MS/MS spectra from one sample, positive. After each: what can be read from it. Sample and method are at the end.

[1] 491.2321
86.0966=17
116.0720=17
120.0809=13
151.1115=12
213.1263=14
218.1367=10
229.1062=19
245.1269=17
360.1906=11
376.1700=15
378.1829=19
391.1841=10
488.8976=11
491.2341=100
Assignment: Ion formula probably C24H35N4O5S+. This scan alone may not settle the call. Confidence 0.78. Retention time: 3.1 min.
Peak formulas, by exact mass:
86.0966 = C5H12N+
116.0720 = C5H10NO2+
120.0809 = C8H10N+
151.1115 = C10H15O+
213.1263 = C15H17O+
360.1906 = C19H26N3O4+
376.1700 = C19H26N3O3S+
491.2341 = C24H35N4O5S+ precursor

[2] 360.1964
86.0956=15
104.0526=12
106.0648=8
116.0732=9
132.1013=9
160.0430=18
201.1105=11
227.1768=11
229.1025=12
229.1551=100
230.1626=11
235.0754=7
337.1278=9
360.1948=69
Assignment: Ion formula probably C16H30N3O4S+. Confidence 0.58. Retention time: 2.9 min.
Peak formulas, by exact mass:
86.0956 = C5H12N+
104.0526 = C4H10NS+
106.0648 = C7H8N+
132.1013 = C6H14NO2+
160.0430 = C6H10NO2S+
227.1768 = C12H23N2O2+
229.1551 = C11H21N2O3+
235.0754 = C8H15N2O4S+
360.1948 = C16H30N3O4S+ precursor
Structure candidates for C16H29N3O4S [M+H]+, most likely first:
Met-Pro-Ile, CCC(C)C(NC(=O)C1CCCN1C(=O)C(N)CCSC)C(=O)O (38%)
Met-Pro-Leu, CSCCC(N)C(=O)N1CCCC1C(=O)NC(CC(C)C)C(=O)O (6%)
none of these (56%)

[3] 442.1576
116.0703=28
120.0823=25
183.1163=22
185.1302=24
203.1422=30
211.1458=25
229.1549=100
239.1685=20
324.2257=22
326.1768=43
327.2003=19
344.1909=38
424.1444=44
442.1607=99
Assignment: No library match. Formula: undetermined. Losses from the precursor: H2O to 424.1444. By mass alone: 116.0703 C5H10NO2+. Retention time: 2.9 min.

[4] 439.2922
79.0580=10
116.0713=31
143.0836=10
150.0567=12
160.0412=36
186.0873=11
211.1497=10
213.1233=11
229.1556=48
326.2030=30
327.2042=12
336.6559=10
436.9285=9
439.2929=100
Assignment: Likely formula C22H38N4O5 ([M+H]+, ion C22H39N4O5+). Likely class: Polypeptides. This scan alone may not settle the call. Confidence 0.92. Retention time: 3.1 min.
Peak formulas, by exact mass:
116.0713 = C5H10NO2+
186.0873 = C7H12N3O3+
211.1497 = C16H19+
213.1233 = C10H17N2O3+
229.1556 = C11H21N2O3+
439.2929 = C22H39N4O5+ precursor
Structure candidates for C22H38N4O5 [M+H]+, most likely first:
CCC(C)C(N)C(=O)N1CCCC1C(=O)NC(CC(C)C)C(=O)N1CCCC1C(=O)O (in silico) (6%)
CC(C)CC(N)C(=O)N1CCCC1C(=O)NC(CC(C)C)C(=O)N1CCCC1C(=O)O (in silico) (6%)
CCC(C)C(NC(=O)C1CCCN1C(=O)C(N)CC(C)C)C(=O)N1CCCC1C(=O)O (in silico) (4%)
none of these (84%)

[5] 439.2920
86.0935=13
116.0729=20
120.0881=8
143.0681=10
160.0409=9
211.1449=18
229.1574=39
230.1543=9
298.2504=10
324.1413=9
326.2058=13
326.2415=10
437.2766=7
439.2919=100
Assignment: Likely formula C22H38N4O5 ([M+H]+, ion C22H39N4O5+). Likely class: Polypeptides. This scan alone may not settle the call. Confidence 0.92. Retention time: 3.1 min.
Peak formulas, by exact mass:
160.0409 = C9H6NO2+
211.1449 = C11H19N2O2+
229.1574 = C16H21O+
230.1543 = C15H20NO+
326.2058 = C16H28N3O4+
326.2415 = C17H32N3O3+
439.2919 = C22H39N4O5+ precursor
Structure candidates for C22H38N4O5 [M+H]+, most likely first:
CCC(C)C(N)C(=O)N1CCCC1C(=O)NC(CC(C)C)C(=O)N1CCCC1C(=O)O (in silico) (6%)
CC(C)CC(N)C(=O)N1CCCC1C(=O)NC(CC(C)C)C(=O)N1CCCC1C(=O)O (in silico) (6%)
CCC(C)C(NC(=O)C1CCCN1C(=O)C(N)CC(C)C)C(=O)N1CCCC1C(=O)O (in silico) (4%)
none of these (84%)

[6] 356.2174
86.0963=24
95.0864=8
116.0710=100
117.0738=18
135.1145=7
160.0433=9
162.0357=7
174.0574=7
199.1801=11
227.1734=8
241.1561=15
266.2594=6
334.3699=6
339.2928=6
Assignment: Likely formula C17H29N3O5 ([M+H]+, ion C17H30N3O5+). This scan alone may not settle the call. Confidence 0.76. Retention time: 3.1 min.
Peak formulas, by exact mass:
86.0963 = C5H12N+
95.0864 = C7H11+
116.0710 = C5H10NO2+
199.1801 = C11H23N2O+
227.1734 = C12H23N2O2+
241.1561 = C12H21N2O3+

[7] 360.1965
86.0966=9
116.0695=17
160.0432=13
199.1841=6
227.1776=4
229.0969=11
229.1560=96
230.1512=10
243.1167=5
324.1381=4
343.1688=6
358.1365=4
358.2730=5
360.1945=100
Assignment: Ion formula probably C16H30N3O4S+. Confidence 0.58. Retention time: 3.0 min.
Peak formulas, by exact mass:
86.0966 = C5H12N+
116.0695 = C5H10NO2+
160.0432 = C6H10NO2S+
227.1776 = C12H23N2O2+
229.1560 = C11H21N2O3+
243.1167 = C11H19N2O2S+
343.1688 = C16H27N2O4S+
360.1945 = C16H30N3O4S+ precursor
Structure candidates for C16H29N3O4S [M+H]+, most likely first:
Met-Pro-Ile, CCC(C)C(NC(=O)C1CCCN1C(=O)C(N)CCSC)C(=O)O (38%)
none of these (62%)

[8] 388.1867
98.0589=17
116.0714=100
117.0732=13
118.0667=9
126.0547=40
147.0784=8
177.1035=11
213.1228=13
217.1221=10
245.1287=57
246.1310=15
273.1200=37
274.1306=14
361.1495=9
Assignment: Likely formula C20H25N3O5 ([M+H]+, ion C20H26N3O5+). Likely class: Carboxylic acids and derivatives. This scan alone may not settle the call. Confidence 0.93. Retention time: 3.1 min.
Peak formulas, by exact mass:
98.0589 = C5H8NO+
116.0714 = C5H10NO2+
118.0667 = C8H8N+
126.0547 = C6H8NO2+
177.1035 = C10H13N2O+
213.1228 = C10H17N2O3+
217.1221 = C14H17O2+
245.1287 = C14H17N2O2+
Structure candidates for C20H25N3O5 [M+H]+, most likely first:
O=CN1CCCC1C(=O)NC(Cc1ccccc1)C(=O)N1CCCC1C(=O)O (in silico) (18%)
none of these (82%)

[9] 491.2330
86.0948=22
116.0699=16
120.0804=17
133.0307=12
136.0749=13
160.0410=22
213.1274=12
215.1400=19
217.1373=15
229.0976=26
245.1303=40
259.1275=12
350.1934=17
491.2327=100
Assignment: Ion formula probably C24H35N4O5S+. This scan alone may not settle the call. Confidence 0.81. Retention time: 3.1 min.
Peak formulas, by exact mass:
86.0948 = C5H12N+
116.0699 = C5H10NO2+
120.0804 = C8H10N+
133.0307 = C5H9O2S+
136.0749 = C8H10NO+
213.1274 = C15H17O+
215.1400 = C10H19N2O3+
217.1373 = C10H21N2OS+
491.2327 = C24H35N4O5S+ precursor

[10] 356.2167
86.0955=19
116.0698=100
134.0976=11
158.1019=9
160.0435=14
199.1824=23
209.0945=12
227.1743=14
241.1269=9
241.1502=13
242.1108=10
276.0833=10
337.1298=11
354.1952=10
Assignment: Likely formula C17H29N3O5 ([M+H]+, ion C17H30N3O5+). This scan alone may not settle the call. Confidence 0.73. Retention time: 3.1 min.
Peak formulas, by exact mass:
86.0955 = C5H12N+
116.0698 = C5H10NO2+
134.0976 = C9H12N+
199.1824 = C11H23N2O+
209.0945 = C15H13O+
227.1743 = C12H23N2O2+
242.1108 = C10H16N3O4+
Structure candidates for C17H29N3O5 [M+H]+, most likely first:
CCCNC1OC1C(=O)NC(C(=O)N1CCCC1C(=O)O)C(C)CC (11%)
CCCNC(=O)C1OC1NC(C(=O)N1CCCC1C(=O)O)C(C)CC (4%)
none of these (85%)

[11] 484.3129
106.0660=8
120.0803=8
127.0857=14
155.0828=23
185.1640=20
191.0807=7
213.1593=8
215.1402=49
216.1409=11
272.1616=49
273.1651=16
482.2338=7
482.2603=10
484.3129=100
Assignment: Ion formula probably C23H42N5O6+. Confidence 0.58. Retention time: 3.0 min.
Peak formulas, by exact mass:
106.0660 = C7H8N+
120.0803 = C8H10N+
127.0857 = C6H11N2O+
155.0828 = C7H11N2O2+
185.1640 = C10H21N2O+
191.0807 = C10H11N2O2+
213.1593 = C11H21N2O2+
215.1402 = C10H19N2O3+
272.1616 = C12H22N3O4+
484.3129 = C23H42N5O6+ precursor
Structure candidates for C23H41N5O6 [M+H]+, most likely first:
CC(C)CC(NC(=O)C(N)C(C)C)C(=O)NCC(=O)N1CCCC1C(=O)NC(C(=O)O)C(C)C (11%)
CCC(C)C(N)C(=O)NC(C(=O)NCC(=O)N1CCCC1C(=O)NC(C(=O)O)C(C)C)C(C)C (in silico) (11%)
none of these (78%)

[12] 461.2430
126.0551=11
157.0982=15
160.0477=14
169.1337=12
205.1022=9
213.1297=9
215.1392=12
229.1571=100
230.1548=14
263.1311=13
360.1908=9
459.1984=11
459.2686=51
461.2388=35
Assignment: Likely formula C20H36N4O6S ([M+H]+, ion C20H37N4O6S+). Likely class: Carboxylic acids and derivatives. This scan alone may not settle the call. Confidence 0.92. Retention time: 3.0 min.
Peak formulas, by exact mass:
126.0551 = C6H8NO2+
157.0982 = C7H13N2O2+
169.1337 = C9H17N2O+
213.1297 = C12H21OS+
215.1392 = C10H19N2O3+
263.1311 = C12H23O4S+
360.1908 = C19H26N3O4+
461.2388 = C20H37N4O6S+ precursor
Structure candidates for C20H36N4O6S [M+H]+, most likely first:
CCC(C)C(NC(=O)C1CCCN1C(=O)C(CCSC)NC(=O)C(N)C(C)O)C(=O)O (in silico) (11%)
CSCCC(NC(=O)C(N)C(C)O)C(=O)N1CCCC1C(=O)NC(CC(C)C)C(=O)O (in silico) (5%)
none of these (84%)

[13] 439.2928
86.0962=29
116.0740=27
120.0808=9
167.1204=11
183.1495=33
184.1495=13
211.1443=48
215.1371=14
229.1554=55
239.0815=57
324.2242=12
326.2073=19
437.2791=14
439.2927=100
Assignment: Likely formula C22H38N4O5 ([M+H]+, ion C22H39N4O5+). Likely class: Polypeptides. This scan alone may not settle the call. Confidence 0.91. Retention time: 2.9 min.
Peak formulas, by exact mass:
86.0962 = C5H12N+
120.0808 = C8H10N+
183.1495 = C10H19N2O+
211.1443 = C11H19N2O2+
215.1371 = C10H19N2O3+
229.1554 = C11H21N2O3+
239.0815 = C14H11N2O2+
326.2073 = C16H28N3O4+
439.2927 = C22H39N4O5+ precursor
Structure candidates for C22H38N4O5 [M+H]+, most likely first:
CCC(C)C(N)C(=O)N1CCCC1C(=O)NC(CC(C)C)C(=O)N1CCCC1C(=O)O (in silico) (6%)
CC(C)CC(N)C(=O)N1CCCC1C(=O)NC(CC(C)C)C(=O)N1CCCC1C(=O)O (in silico) (6%)
CCC(C)C(NC(=O)C1CCCN1C(=O)C(N)CC(C)C)C(=O)N1CCCC1C(=O)O (in silico) (4%)
none of these (84%)

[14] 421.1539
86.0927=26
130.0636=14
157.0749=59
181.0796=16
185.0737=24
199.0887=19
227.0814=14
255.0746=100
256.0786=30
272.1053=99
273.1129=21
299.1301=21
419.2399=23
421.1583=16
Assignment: Ion formula probably C19H25N4O5S+. This scan alone may not settle the call. Confidence 0.66. Retention time: 3.0 min.
Peak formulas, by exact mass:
130.0636 = C9H8N+
157.0749 = C10H9N2+
181.0796 = C9H13N2S+
185.0737 = C8H13N2OS+
199.0887 = C9H15N2OS+
421.1583 = C19H25N4O5S+ precursor

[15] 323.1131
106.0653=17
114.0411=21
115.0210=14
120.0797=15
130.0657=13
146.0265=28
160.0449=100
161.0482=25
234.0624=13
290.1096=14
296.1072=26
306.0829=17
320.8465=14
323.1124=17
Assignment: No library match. Formula: undetermined. By mass alone: 130.0657 C9H8N+. Retention time: 3.0 min.

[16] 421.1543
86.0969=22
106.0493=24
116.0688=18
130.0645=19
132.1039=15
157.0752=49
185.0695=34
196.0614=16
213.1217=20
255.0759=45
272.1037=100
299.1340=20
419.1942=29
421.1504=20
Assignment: Ion formula probably C19H25N4O5S+. This scan alone may not settle the call. Confidence 0.59. Retention time: 3.1 min.
Peak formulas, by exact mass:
86.0969 = C5H12N+
106.0493 = C3H8NO3+
130.0645 = C9H8N+
157.0752 = C10H9N2+
196.0614 = C9H10NO4+
213.1217 = C10H17N2O3+
421.1504 = C19H25N4O5S+ precursor

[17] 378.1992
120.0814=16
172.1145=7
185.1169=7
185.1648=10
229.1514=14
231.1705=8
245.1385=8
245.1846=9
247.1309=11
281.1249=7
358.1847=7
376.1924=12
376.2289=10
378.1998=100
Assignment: Likely formula C17H29N3O5 ([M+Na]+, ion C17H29N3NaO5+). This ion alone may not settle the call. Confidence 0.76. Retention time: 3.1 min.
Peak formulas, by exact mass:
120.0814 = C8H10N+
185.1169 = C10H17O3+
185.1648 = C10H21N2O+
229.1514 = C9H22N2NaO3+
245.1846 = C12H25N2O3+
378.1998 = C17H29N3NaO5+ precursor

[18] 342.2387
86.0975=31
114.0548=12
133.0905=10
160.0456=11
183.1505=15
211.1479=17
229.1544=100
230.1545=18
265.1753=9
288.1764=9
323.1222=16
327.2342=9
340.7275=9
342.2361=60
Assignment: [M+H]+ of C17H31N3O4; a weak lead is diprotin A, CCC(C)C(N)C(=O)N1CCCC1C(=O)NC(C(=O)O)C(C)CC or something close to it. Confidence 0.58. Retention time: 3.1 min.
Peak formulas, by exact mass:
86.0975 = C5H12N+
114.0548 = C5H8NO2+
183.1505 = C10H19N2O+
211.1479 = C16H19+
229.1544 = C11H21N2O3+
230.1545 = C15H20NO+
342.2361 = C17H32N3O4+ precursor
Structure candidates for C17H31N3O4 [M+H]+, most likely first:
diprotin A, CCC(C)C(N)C(=O)N1CCCC1C(=O)NC(C(=O)O)C(C)CC (40%)
Leu-Pro-Ile, CCC(C)C(NC(=O)C1CCCN1C(=O)C(N)CC(C)C)C(=O)O (7%)
Ile-Pro-Leu, CCC(C)C(N)C(=O)N1CCCC1C(=O)NC(CC(C)C)C(=O)O (6%)
none of these (47%)

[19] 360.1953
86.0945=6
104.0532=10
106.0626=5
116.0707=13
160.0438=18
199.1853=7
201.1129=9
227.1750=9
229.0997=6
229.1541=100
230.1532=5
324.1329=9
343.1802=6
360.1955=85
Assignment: Ion formula probably C16H30N3O4S+. Confidence 0.58. Retention time: 3.0 min.
Peak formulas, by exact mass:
104.0532 = C4H10NS+
116.0707 = C5H10NO2+
160.0438 = C6H10NO2S+
201.1129 = C10H17O4+
227.1750 = C12H23N2O2+
229.0997 = C10H17N2O2S+
229.1541 = C11H21N2O3+
230.1532 = C15H20NO+
360.1955 = C16H30N3O4S+ precursor
Structure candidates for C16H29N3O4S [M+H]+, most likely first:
Met-Pro-Ile, CCC(C)C(NC(=O)C1CCCN1C(=O)C(N)CCSC)C(=O)O (35%)
CSCCC(N)C(=O)N1CCC(C(=O)NC(C(=O)O)C(C)C)CC1 (8%)
Met-Pro-Leu, CSCCC(N)C(=O)N1CCCC1C(=O)NC(CC(C)C)C(=O)O (5%)
none of these (52%)

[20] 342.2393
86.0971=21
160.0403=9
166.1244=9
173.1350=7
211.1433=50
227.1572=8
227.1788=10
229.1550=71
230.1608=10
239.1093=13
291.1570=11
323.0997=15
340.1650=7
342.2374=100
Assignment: Likely formula C17H31N3O4 ([M+H]+, ion C17H32N3O4+). Confidence 0.81. Retention time: 3.2 min.
Peak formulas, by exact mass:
86.0971 = C5H12N+
160.0403 = C9H6NO2+
211.1433 = C11H19N2O2+
229.1550 = C11H21N2O3+
342.2374 = C17H32N3O4+ precursor
Structure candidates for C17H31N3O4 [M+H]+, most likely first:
diprotin A, CCC(C)C(N)C(=O)N1CCCC1C(=O)NC(C(=O)O)C(C)CC (30%)
Leu-Pro-Ile, CCC(C)C(NC(=O)C1CCCN1C(=O)C(N)CC(C)C)C(=O)O (16%)
Ile-Pro-Leu, CCC(C)C(N)C(=O)N1CCCC1C(=O)NC(CC(C)C)C(=O)O (3%)
none of these (51%)

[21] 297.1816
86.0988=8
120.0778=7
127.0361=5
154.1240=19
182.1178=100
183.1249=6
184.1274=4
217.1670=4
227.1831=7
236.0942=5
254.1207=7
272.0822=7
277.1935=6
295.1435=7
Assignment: Likely formula C15H24N2O4 ([M+H]+, ion C15H25N2O4+). This scan alone may not settle the call. Confidence 0.81. Retention time: 3.0 min.
Peak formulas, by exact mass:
154.1240 = C9H16NO+
182.1178 = C10H16NO2+

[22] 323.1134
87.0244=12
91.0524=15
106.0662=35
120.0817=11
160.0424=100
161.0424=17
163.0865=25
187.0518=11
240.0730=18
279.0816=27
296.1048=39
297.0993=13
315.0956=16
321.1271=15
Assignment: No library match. Formula: undetermined. Losses from the precursor: HCN to 296.1048. Retention time: 3.0 min.

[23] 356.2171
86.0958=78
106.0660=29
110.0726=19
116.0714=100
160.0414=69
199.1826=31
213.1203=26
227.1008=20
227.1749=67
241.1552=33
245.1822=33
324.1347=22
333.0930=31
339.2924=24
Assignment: Ion formula probably C17H30N3O5+. This scan alone may not settle the call. Retention time: 3.1 min.

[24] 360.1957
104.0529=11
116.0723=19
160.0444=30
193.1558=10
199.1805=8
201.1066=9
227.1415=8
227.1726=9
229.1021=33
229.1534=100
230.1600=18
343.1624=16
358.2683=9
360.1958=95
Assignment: Ion formula probably C16H30N3O4S+. Confidence 0.60. Retention time: 3.0 min.
Peak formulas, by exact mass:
104.0529 = C4H10NS+
116.0723 = C5H10NO2+
193.1558 = C8H21N2O3+
199.1805 = C11H23N2O+
201.1066 = C9H17N2OS+
229.1534 = C11H21N2O3+
360.1958 = C16H30N3O4S+ precursor
Structure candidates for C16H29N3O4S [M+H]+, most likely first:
Met-Pro-Ile, CCC(C)C(NC(=O)C1CCCN1C(=O)C(N)CCSC)C(=O)O (38%)
none of these (62%)

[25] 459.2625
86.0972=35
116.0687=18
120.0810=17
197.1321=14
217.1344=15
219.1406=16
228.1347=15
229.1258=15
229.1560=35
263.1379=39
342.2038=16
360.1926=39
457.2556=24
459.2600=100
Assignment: Likely formula C21H38N4O5S ([M+H]+, ion C21H39N4O5S+). This scan alone may not settle the call. Confidence 0.84. Retention time: 2.9 min.
Peak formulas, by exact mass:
86.0972 = C5H12N+
120.0810 = C8H10N+
197.1321 = C15H17+
219.1406 = C11H23O2S+
228.1347 = C10H18N3O3+
229.1258 = C12H21O2S+
229.1560 = C11H21N2O3+
263.1379 = C14H19N2O3+
360.1926 = C16H30N3O4S+
459.2600 = C21H39N4O5S+ precursor

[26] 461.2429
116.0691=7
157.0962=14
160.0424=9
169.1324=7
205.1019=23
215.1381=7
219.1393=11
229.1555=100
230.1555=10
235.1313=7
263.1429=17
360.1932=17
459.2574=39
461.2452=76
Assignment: Likely formula C20H36N4O6S ([M+H]+, ion C20H37N4O6S+). Likely class: Carboxylic acids and derivatives. This scan alone may not settle the call. Confidence 0.92. Retention time: 3.0 min.
Peak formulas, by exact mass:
157.0962 = C7H13N2O2+
160.0424 = C6H10NO2S+
169.1324 = C9H17N2O+
215.1381 = C10H19N2O3+
229.1555 = C11H21N2O3+
461.2452 = C20H37N4O6S+ precursor
Structure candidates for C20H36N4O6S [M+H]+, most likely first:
CCC(C)C(NC(=O)C1CCCN1C(=O)C(CCSC)NC(=O)C(N)C(C)O)C(=O)O (in silico) (11%)
CSCCC(NC(=O)C(N)C(C)O)C(=O)N1CCCC1C(=O)NC(CC(C)C)C(=O)O (in silico) (5%)
none of these (84%)

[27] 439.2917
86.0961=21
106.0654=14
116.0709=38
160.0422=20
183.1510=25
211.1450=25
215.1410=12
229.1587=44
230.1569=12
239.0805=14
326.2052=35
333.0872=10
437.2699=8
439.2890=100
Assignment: Likely formula C22H38N4O5 ([M+H]+, ion C22H39N4O5+). Likely class: Polypeptides. This scan alone may not settle the call. Confidence 0.92. Retention time: 3.0 min.
Peak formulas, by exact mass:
86.0961 = C5H12N+
106.0654 = C7H8N+
116.0709 = C5H10NO2+
183.1510 = C10H19N2O+
211.1450 = C11H19N2O2+
229.1587 = C16H21O+
239.0805 = C14H11N2O2+
326.2052 = C16H28N3O4+
439.2890 = C22H39N4O5+ precursor
Structure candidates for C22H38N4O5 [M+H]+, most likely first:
CCC(C)C(N)C(=O)N1CCCC1C(=O)NC(CC(C)C)C(=O)N1CCCC1C(=O)O (in silico) (6%)
CC(C)CC(N)C(=O)N1CCCC1C(=O)NC(CC(C)C)C(=O)N1CCCC1C(=O)O (in silico) (6%)
CCC(C)C(NC(=O)C1CCCN1C(=O)C(N)CC(C)C)C(=O)N1CCCC1C(=O)O (in silico) (4%)
none of these (84%)

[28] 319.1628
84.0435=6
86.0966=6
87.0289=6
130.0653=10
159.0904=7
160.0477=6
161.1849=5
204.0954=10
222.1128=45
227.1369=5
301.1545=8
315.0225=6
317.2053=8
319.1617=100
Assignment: Ion formula probably C17H23N2O4+. This scan alone may not settle the call. Confidence 0.58. Retention time: 3.0 min.
Peak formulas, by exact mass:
84.0435 = C4H6NO+
86.0966 = C5H12N+
130.0653 = C9H8N+
159.0904 = C10H11N2+
222.1128 = C12H16NO3+
227.1369 = C11H19N2O3+
301.1545 = C17H21N2O3+
319.1617 = C17H23N2O4+ precursor

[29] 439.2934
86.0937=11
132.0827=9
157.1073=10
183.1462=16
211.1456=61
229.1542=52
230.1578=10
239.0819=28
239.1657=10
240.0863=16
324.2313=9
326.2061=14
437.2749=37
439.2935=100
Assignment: Likely formula C22H38N4O5 ([M+H]+, ion C22H39N4O5+). Likely class: Polypeptides. This scan alone may not settle the call. Confidence 0.86. Retention time: 2.9 min.
Peak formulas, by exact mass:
157.1073 = C6H13N4O+
211.1456 = C11H19N2O2+
229.1542 = C11H21N2O3+
239.0819 = C14H11N2O2+
239.1657 = C14H23O3+
240.0863 = C11H14NO5+
326.2061 = C16H28N3O4+
439.2935 = C22H39N4O5+ precursor
Structure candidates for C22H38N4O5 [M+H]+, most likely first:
CCC(C)C(N)C(=O)N1CCCC1C(=O)NC(CC(C)C)C(=O)N1CCCC1C(=O)O (in silico) (6%)
CC(C)CC(N)C(=O)N1CCCC1C(=O)NC(CC(C)C)C(=O)N1CCCC1C(=O)O (in silico) (5%)
CCC(C)C(NC(=O)C1CCCN1C(=O)C(N)CC(C)C)C(=O)N1CCCC1C(=O)O (in silico) (3%)
none of these (86%)

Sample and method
Sample origin: Mus musculus
Acquired on: maXis
Method: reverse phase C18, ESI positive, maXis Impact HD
Time: 6 months
Treatment: high-fat diet
Extract: ethanol-water (9:1)
Antibiotics: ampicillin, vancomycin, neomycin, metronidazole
Strain: C57Bl/6
Material: feces
Health: NASH, obesity, ABX
Title: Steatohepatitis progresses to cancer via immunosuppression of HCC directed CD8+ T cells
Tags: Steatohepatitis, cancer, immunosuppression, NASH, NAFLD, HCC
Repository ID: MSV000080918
